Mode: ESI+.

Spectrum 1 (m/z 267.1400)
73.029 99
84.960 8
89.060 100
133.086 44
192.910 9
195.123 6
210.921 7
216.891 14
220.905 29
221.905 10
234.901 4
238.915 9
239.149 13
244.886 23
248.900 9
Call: Low-mass fragments fit 89.060 C4H9O2+, 73.029 C3H5O2+. Possible markers: 89.060 (polyethylene glycol unit). No formula scored well. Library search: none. RT = 8.6 min

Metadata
Source given for the study: environmental samples
Acquired on: Q Exactive
Preparation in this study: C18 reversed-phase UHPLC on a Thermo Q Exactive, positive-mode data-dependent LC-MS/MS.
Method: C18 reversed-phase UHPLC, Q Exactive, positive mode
Study: EMP 500 Metabolomics
Repository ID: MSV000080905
